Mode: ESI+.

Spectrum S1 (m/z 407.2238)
major: 207.0984 [C8H11N6O+] / 177.0878 [C7H9N6+] / 163.0722 [C6H7N6+] / 283.1505 / 269.1346 [C9H21N2O7+] / 253.1402 / 239.1243
minor: 301.1610 [C11H21N6O4+] / 208.1017 / 183.0650 [C9H11O4+]
ID: Ion C15H31N6O7+, likely [M+H]+ of C15H30N6O7; structure open. Estimated probability 0.74. RT 272 s.
Structure candidates for C15H30N6O7 [M+H]+, most likely first: COCOCN(COC)c1nc(N(CO)COC)nc(N(COC)COC)n1 0.49 | something else 0.51

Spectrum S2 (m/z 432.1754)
major: 170.0596 [C11H8NO+] / 273.1228 [C15H17N2O3+] / 212.1065 [C14H14NO+] / 255.1123 [C15H15N2O2+]
minor: 171.0631 / 143.0335 [C6H7O4+] / 274.1260
ID: Best ion formula, uncertain: C21H26N3O7+. Estimated probability 0.63. RT 269 s.

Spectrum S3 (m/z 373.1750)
major: 257.1279 [C15H17N2O2+] / 229.1330 [C14H17N2O+] / 144.0804 [C10H10N+] / 196.1118 [C14H14N+] / 186.1273 [C13H16N+] / 289.1541 [C16H21N2O3+] / 232.1327 [C14H18NO2+] / 197.1153
minor: 258.1318 / 313.1542 [C18H21N2O3+] / 214.1226 [C14H16NO+] / 198.1281 [C14H16N+] / 170.0597 [C11H8NO+] / 134.0597 [C8H8NO+] / 95.0854 [C7H11+] / 230.1364 / 109.1010 [C8H13+]
ID: Best ion formula, uncertain: C20H25N2O5+. Estimated probability 0.57. RT 270 s.

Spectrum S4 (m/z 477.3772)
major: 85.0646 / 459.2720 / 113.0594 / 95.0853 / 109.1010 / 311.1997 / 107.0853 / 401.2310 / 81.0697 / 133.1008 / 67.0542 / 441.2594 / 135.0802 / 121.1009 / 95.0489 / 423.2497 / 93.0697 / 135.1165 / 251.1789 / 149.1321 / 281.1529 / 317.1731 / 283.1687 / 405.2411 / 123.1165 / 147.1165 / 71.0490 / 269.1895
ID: By mass alone: 149.1321 C11H17+, 147.1165 C11H15+, 135.1165 C10H15+, 135.0802 C9H11O+, 133.1008 C10H13+, 113.0594 C6H9O2+, 109.1010 C8H13+, 107.0853 C8H11+, 95.0853 C7H11+, 95.0489 C6H7O+, 93.0697 C7H9+, 85.0646 C5H9O+, 81.0697 C6H9+, 71.0490 C4H7O+, 67.0542 C5H7+. No confident formula. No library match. RT 274 s.

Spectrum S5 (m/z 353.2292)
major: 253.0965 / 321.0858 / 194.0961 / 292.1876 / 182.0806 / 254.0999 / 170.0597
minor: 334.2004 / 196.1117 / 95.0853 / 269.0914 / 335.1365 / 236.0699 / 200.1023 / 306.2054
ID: Best ion formula, uncertain: C18H34NaO5+. This scan alone may not settle the call. RT 280 s.

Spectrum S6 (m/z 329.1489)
major: 245.1278 [C14H17N2O2+] / 86.0598 [C4H8NO+] / 69.0698 [C5H9+]
minor: 165.1270 [C11H17O+] / 246.1311 / 147.1164 [C11H15+] / 202.1220 [C13H16NO+] / 101.0595 [C5H9O2+] / 123.1165 / 282.2055 / 95.0853 [C7H11+] / 121.1009 / 104.0703 [C4H10NO2+] / 109.1009 [C8H13+] / 107.0853 [C8H11+] / 270.2057 / 193.1217 [C12H17O2+] / 160.0752 [C10H10NO+] / 167.1426
ID: Best ion formula, uncertain: C18H21N2O4+. Estimated probability 0.57. RT 279 s.
Structure candidates for C18H20N2O4 [M+H]+, most likely first: COc1cc(-c2ccc(NC(C)=O)c(OC)c2)ccc1NC(C)=O 0.21 | something else 0.79

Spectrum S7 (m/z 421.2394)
major: 177.0878 [C7H9N6+] / 207.0984 [C8H11N6O+] / 283.1506
minor: 253.1401 / 329.1922 [C13H25N6O4+] / 178.0919
ID: Likely COCOCN(COC)c1nc(N(COC)COC)nc(N(COC)COC)n1 (C16H32N6O7, [M+H]+). Estimated probability 0.76. RT 271 s.
Structure candidates for C16H32N6O7 [M+H]+, most likely first: COCOCN(COC)c1nc(N(COC)COC)nc(N(COC)COC)n1 0.76 | something else 0.24

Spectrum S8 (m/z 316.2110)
major: 298.2362 / 86.0598 [C4H8NO+] / 83.0853 [C6H11+] / 263.1635 [C16H23O3+] / 118.0859 [C5H12NO2+] / 281.1741 [C16H25O4+] / 95.0853 [C7H11+] / 69.0698 [C5H9+] / 101.0595 [C5H9O2+] / 138.1355 / 137.1321 [C10H17+] / 81.0697 [C6H9+] / 90.0547 [C3H8NO2+] / 121.1008 / 97.1010 [C7H13+] / 111.0802 [C7H11O+] / 163.1476 [C12H19+] / 107.0852 [C8H11+] / 245.1527 [C16H21O2+] / 109.1009 [C8H13+] / 217.1582 [C15H21O+] / 316.2099 [C16H30NO5+ (precursor)] / 235.1685 [C15H23O2+] / 99.0801 [C6H11O+] / 181.1582 [C12H21O+] / 104.0703 [C4H10NO2+] / 123.1165 / 100.0754 [C5H10NO+]
ID: Best ion formula, uncertain: C16H30NO5+. Estimated probability 0.83. RT 277 s.

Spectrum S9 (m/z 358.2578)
major: 275.0784 / 340.2470 [C19H34NO4+] / 280.2263 [C17H30NO2+] / 177.0878 / 298.2367 [C17H32NO3+] / 207.0984 / 71.0490 [C4H7O+] / 341.2504 / 263.1997 [C17H27O2+] / 60.0445 [C2H6NO+] / 98.0598 [C5H8NO+]
minor: 159.1164 [C12H15+] / 238.2158 [C15H28NO+] / 358.2573 [C19H36NO5+ (precursor)] / 322.2370 [C19H32NO3+] / 259.0958 / 245.1893 [C17H25O+] / 281.2351 / 116.0703 [C5H10NO2+] / 226.1219 / 227.1789 [C17H23+] / 299.2400 / 95.0853 [C7H11+] / 175.1477 [C13H19+]
ID: Ion C19H36NO5+, likely [M+H]+ of C19H35NO5; structure open. Estimated probability 0.78. RT 268 s.

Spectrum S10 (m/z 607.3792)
major: 209.1279 [C11H17N2O2+] / 181.1330 [C10H17N2O+] / 86.0962 [C5H12N+] / 322.2113 [C17H28N3O3+] / 393.2478 [C20H33N4O4+] / 185.1280 [C9H17N2O2+] / 215.1384 [C10H19N2O3+]
minor: 157.1330 [C8H17N2O+] / 268.1650 [C13H22N3O3+] / 153.1382 [C9H17N2+] / 210.1311 / 323.2145 / 381.2486 [C19H33N4O4+] / 286.1753 [C13H24N3O4+] / 294.2168 [C16H28N3O2+] / 589.3667 / 68.0492 [C4H6N+] / 182.1367 / 197.1279 [C10H17N2O2+]
ID: Best ion formula, uncertain: C30H51N6O7+. Estimated probability 0.68. RT 281 s.
Structure candidates for C30H50N6O7 [M+H]+, most likely first: fusahexin, CC(C)CC1NC(=O)C(C)NC(=O)C(CC(C)C)NC(=O)C(CC(C)C)NC(=O)C2CCC3OC(C)C(NC1=O)C(=O)N32 0.10 | CCC(C)C1NC(=O)C2CC=CN2C(=O)C(C(C)O)NC(=O)C(CC(C)C)NC(=O)C(C)NC(=O)C(CC(C)C)NC1=O (in silico) 0.07 | something else 0.83

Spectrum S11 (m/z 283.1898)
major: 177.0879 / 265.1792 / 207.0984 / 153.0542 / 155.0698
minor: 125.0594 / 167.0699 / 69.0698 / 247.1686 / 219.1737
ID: Ion C16H27O4+, likely [M+H]+ of C16H26O4; structure open. Much of the strong signal is not assigned to this ion. RT 272 s.

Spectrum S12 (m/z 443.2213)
major: 443.2214 [C16H32N6NaO7+ (precursor)] / 381.1845 [C14H26N6NaO5+] / 413.2106 [C15H30N6NaO6+] / 285.1843 / 177.0879
minor: 207.0984 / 83.0489 [C5H7O+] / 383.2005 [C14H28N6NaO5+] / 425.2641 / 413.2674 / 283.1711 [C8H23N6O5+] / 85.0646 [C5H9O+] / 111.0438 [C6H7O2+] / 81.0697 [C6H9+] / 407.2553 / 95.0853 [C7H11+] / 351.1742 [C13H24N6NaO4+] / 209.1323 / 167.0851 / 55.0544 [C4H7+] / 195.1163 / 73.0646 [C4H9O+] / 209.0966 / 113.0595 [C6H9O2+] / 171.1165 / 107.0852 [C8H11+] / 145.1010 [C11H13+] / 109.1009 [C8H13+]
ID: Ion C16H32N6NaO7+, likely [M+Na]+ of C16H32N6O7; structure open. This scan alone may not settle the call. Estimated probability 0.82. RT 272 s.
Structure candidates for C16H32N6O7 [M+Na]+, most likely first: COCOCN(COC)c1nc(N(COC)COC)nc(N(COC)COC)n1 0.22 | COCN(COC)c1nc(N(COC)COC)nc(N(COC)COCCO)n1 (in silico) 0.10 | something else 0.68

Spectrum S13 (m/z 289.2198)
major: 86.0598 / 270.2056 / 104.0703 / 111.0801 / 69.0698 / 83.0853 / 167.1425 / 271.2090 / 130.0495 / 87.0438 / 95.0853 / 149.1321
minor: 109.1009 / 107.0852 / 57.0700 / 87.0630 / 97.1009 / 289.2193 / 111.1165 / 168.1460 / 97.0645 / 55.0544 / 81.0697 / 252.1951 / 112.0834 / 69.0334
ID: By mass alone: 97.1009 C7H13+, 87.0438 C4H7O2+, 86.0598 C4H8NO+, 83.0853 C6H11+, 69.0698 C5H9+, 57.0700 C4H9+. No confident formula. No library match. RT 277 s.

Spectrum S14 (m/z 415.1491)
major: 170.0596 [C11H8NO+] / 212.1065 [C14H14NO+] / 273.1228 [C15H17N2O3+] / 255.1122 [C15H15N2O2+]
minor: 171.0631
ID: Ion C21H23N2O7+, likely [M+H]+ of C21H22N2O7; structure open. Estimated probability 0.74. RT 267 s.

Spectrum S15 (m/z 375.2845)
major: 83.0853 [C6H11+] / 330.2264 [C17H32NO5+] / 86.0598 [C4H8NO+] / 104.0703 [C4H10NO2+] / 275.0784 / 270.2057 [C15H28NO3+] / 245.1741 [C13H25O4+] / 185.1532 [C11H21O2+] / 81.0697 [C6H9+] / 57.0700 [C4H9+] / 139.1478 [C10H19+] / 69.0698 [C5H9+] / 97.1009 [C7H13+] / 167.1425 [C11H19O+] / 288.2163 [C15H30NO4+] / 331.2303
minor: 95.0854 [C7H11+] / 149.1321 [C11H17+] / 95.0490 [C6H7O+] / 55.0544 [C4H7+] / 111.0803 [C7H11O+] / 343.0671 / 109.1010 [C8H13+] / 271.1320 / 87.0438 [C4H7O2+] / 357.2055 / 107.0852 [C8H11+] / 193.1008 [C15H13+]
ID: Best ion formula, uncertain: C19H39N2O5+. Estimated probability 0.63. RT 282 s.

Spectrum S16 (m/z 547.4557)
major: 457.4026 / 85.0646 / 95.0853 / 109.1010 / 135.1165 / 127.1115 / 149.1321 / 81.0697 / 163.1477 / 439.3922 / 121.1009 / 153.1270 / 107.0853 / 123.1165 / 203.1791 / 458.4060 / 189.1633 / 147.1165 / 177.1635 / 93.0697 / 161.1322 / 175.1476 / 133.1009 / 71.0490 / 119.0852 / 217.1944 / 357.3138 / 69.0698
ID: Tentative formulas, best first: C31H63O7+, score 0.81; C32H59N4O3+, score 0.11. The first would be C31H62O7 as [M+H]+. Assuming C31H63O7+: fragments: 457.4026 C31H53O2+, 217.1944 C16H25+, 203.1791 C15H23+, 189.1633 C14H21+, 177.1635 C13H21+, 175.1476 C13H19+, 163.1477 C12H19+, 161.1322 C12H17+, 153.1270 C10H17O+, 149.1321 C11H17+, 147.1165 C11H15+, 135.1165 C10H15+, 133.1009 C10H13+, 127.1115 C8H15O+, 119.0852 C9H11+, 109.1010 C8H13+, 107.0853 C8H11+, 95.0853 C7H11+, 93.0697 C7H9+, 85.0646 C5H9O+, 81.0697 C6H9+, 71.0490 C4H7O+, 69.0698 C5H9+. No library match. RT 273 s.

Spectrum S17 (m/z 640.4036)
major: 425.3040 / 301.1790 [C19H25O3+] / 69.0698 [C5H9+] / 407.2934 / 95.0853 [C7H11+] / 283.1696 [C19H23O2+] / 443.3163 [C31H41NO+•] / 83.0854 [C6H11+] / 123.1164 / 299.1634 [C19H23O3+] / 337.1589 [C25H21O+] / 81.0697 [C6H9+] / 109.1010 [C8H13+] / 107.0852 [C8H11+] / 133.1008 [C10H13+] / 121.1009 / 293.1319 [C23H17+] / 93.0697 [C7H9+] / 389.2823 / 135.1165 [C10H15+] / 139.0750 [C8H11O2+] / 177.0885 / 347.2204 [C21H31O4+] / 147.1163 [C11H15+] / 379.2990 / 338.1604 / 281.1557 / 265.1577 [C19H21O+]
ID: The ion is C34H58NO10+. Another ion of the same compound would help confirm this. Estimated probability 0.94. RT 282 s.

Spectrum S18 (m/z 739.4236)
major: 85.0282 [C4H5O2+] / 253.1944 [C19H25+] / 129.0542 [C6H9O3+] / 71.0490 [C4H7O+] / 271.2049 [C19H27O+] / 147.0648 [C6H11O4+] / 157.1007 [C12H13+] / 721.4130 [C39H61O12+] / 147.1163 [C11H15+]
minor: 579.3145 [C31H47O10+] / 85.0645 [C5H9O+] / 109.1009 [C8H13+] / 254.1979 / 113.0593 [C6H9O2+] / 57.0336 [C3H5O+] / 121.1009 / 127.0386 [C6H7O3+] / 111.0437 [C6H7O2+] / 395.2927 [C27H39O2+] / 159.1164 [C12H15+] / 75.0439 [C3H7O2+] / 83.0489 [C5H7O+] / 133.1008 [C10H13+] / 145.0491 [C6H9O4+] / 413.3036 [C27H41O3+] / 163.0596 [C6H11O5+] / 69.0334 [C4H5O+] / 171.1162 [C13H15+]
ID: [M+H]+ of C39H62O13; a weak lead is CC1OC(OC2C(OC3CCC4(C)C(=CCC5C4CCC4(C)C5CC5OC6(CCC(CO)CO6)C(C)C54)C3)OC(CO)C(O)C2O)C(O)C(O)C1O or something close to it. Estimated probability 0.52. RT 278 s.

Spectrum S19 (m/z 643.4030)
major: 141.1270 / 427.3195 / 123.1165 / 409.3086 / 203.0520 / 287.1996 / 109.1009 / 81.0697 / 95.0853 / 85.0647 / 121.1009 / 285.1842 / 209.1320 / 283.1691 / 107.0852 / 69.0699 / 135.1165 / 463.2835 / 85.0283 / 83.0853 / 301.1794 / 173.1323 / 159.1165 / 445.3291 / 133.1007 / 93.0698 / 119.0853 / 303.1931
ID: By mass alone: 173.1323 C13H17+, 159.1165 C12H15+, 141.1270 C9H17O+, 135.1165 C10H15+, 133.1007 C10H13+, 119.0853 C9H11+, 109.1009 C8H13+, 107.0852 C8H11+, 95.0853 C7H11+, 93.0698 C7H9+, 85.0647 C5H9O+, 85.0283 C4H5O2+, 83.0853 C6H11+, 81.0697 C6H9+, 69.0699 C5H9+. No confident formula. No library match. RT 282 s.

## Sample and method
Species: Alternaria
Instrument: Q Exactive
Material: fungal culture extract
Method: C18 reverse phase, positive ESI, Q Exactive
Time: 3 weeks
Extract: ethyl acetate
Study: Chemical and Genetic Fungal Diversity
Repository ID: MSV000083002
